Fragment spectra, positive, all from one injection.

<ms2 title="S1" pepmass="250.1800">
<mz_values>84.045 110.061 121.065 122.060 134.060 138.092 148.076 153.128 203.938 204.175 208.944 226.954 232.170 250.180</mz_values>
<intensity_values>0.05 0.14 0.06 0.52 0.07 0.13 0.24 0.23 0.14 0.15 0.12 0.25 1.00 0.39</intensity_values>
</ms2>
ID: Likely formula C15H23NO2 ([M+H]+, ion C15H24NO2+). Eluted at 3279 s.
Peak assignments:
  m/z 250.180 precursor
  m/z 232.170 C15H22NO+ (H2O lost)
  m/z 204.175 C14H22N+ (CH2O2 lost)
  m/z 153.128 C10H17O+ (C5H7NO lost)
  m/z 148.076 C9H10NO+
  m/z 138.092 C8H12NO+
  m/z 134.060 C8H8NO+
  m/z 122.060 C7H8NO+
  m/z 121.065 C8H9O+
  m/z 110.061 C6H8NO+
  m/z 84.045 C4H6NO+

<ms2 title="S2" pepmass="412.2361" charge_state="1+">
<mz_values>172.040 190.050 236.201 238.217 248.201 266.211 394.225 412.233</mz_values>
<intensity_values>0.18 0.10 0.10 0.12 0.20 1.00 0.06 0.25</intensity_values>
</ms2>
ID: Formula candidates: C21H34NO7+ 0.78. Top candidate: [M+H]+ of C21H33NO7. If C21H34NO7+: fragment formulas: 394.225 C21H32NO6+, 266.211 C16H28NO2+, 248.201 C16H26NO+, 238.217 C15H28NO+, 236.201 C15H26NO+, 190.050 C10H8NO3+, 172.040 C10H6NO2+. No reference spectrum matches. Eluted at 3319 s.

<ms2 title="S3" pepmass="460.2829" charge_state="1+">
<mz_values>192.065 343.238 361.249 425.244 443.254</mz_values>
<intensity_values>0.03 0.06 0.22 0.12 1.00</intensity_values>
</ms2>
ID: Losses from the precursor: NH3 to 443.254, H2O + NH3 to 425.244. Formula candidates: C25H38N3O5+ 0.84; C21H44NNaO6P+ 0.13. If C25H38N3O5+: assigned ions: 443.254 C25H35N2O5+, 425.244 C25H33N2O4+, 361.249 C21H33N2O3+, 343.238 C21H31N2O2+. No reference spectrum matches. Eluted at 3326 s.

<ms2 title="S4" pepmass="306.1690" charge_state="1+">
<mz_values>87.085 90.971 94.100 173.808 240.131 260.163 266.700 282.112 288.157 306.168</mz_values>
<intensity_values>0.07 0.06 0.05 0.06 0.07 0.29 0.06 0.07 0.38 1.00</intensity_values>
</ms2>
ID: Ion formula probably C15H25NNaO4+. Eluted at 3326 s.
Peak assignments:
  m/z 306.168 precursor
  m/z 288.157 C15H23NNaO3+ (H2O lost)
  m/z 260.163 C14H23NNaO2+ (CH2O2 lost)

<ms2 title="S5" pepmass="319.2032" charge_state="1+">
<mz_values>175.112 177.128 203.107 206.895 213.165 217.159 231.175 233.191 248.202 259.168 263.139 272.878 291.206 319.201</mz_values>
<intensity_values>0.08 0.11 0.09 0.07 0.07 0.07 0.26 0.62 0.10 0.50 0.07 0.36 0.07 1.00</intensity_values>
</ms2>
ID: Ion formula probably C18H27N2O3+. Eluted at 3336 s.
Peak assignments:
  m/z 319.201 precursor
  m/z 291.206 C17H27N2O2+ (CO lost)
  m/z 263.139 C14H19N2O3+ (C4H8 lost)
  m/z 248.202 C16H26NO+ (C2HNO2 lost)
  m/z 233.191 C16H25O+ (C2H2N2O2 lost)
  m/z 231.175 C16H23O+ (C2H4N2O2 lost)
  m/z 217.159 C15H21O+
  m/z 213.165 C16H21+
  m/z 203.107 C13H15O2+
  m/z 177.128 C12H17O+
  m/z 175.112 C12H15O+
Candidates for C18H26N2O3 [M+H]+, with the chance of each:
  CC(C)(C)c1cc(C2(C)NC(=O)NC2=O)cc(C(C)(C)C)c1O 0.18
  not listed 0.82

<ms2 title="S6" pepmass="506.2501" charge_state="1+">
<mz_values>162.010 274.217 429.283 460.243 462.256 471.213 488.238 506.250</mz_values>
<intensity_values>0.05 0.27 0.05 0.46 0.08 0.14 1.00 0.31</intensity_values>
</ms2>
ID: Losses from the precursor: H2O to 488.238, H2O + NH3 to 471.213, CH2O2 to 460.243. Formula candidates: C29H36N3O3S+ 0.74. Top candidate: [M+H]+ of C29H35N3O3S. If C29H36N3O3S+: fragment formulas: 488.238 C29H34N3O2S+, 471.213 C29H31N2O2S+, 462.256 C28H36N3OS+, 460.243 C28H34N3OS+, 274.217 C18H28NO+. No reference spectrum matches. Eluted at 3347 s.

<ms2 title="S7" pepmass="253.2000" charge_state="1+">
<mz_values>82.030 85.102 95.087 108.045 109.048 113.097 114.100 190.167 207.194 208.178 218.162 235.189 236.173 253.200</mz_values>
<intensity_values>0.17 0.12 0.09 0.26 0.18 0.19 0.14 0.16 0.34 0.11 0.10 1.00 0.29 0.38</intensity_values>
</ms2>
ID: The ion is C15H26NO2+. What was isolated is the M+1 isotope of that ion. Eluted at 3361 s.

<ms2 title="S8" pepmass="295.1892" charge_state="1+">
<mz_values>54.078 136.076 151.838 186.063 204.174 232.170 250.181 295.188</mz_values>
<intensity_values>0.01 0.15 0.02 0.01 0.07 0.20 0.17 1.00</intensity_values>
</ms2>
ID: The ion is C15H28NaO4+. Another ion of the same compound would help confirm this. Eluted at 3361 s.

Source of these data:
Organism or sample type: Streptomyces coelicolor
MS platform: Diones UltiMate 3000
Preparation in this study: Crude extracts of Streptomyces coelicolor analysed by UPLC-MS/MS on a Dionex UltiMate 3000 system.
Dataset: Streptomyces data August 2019
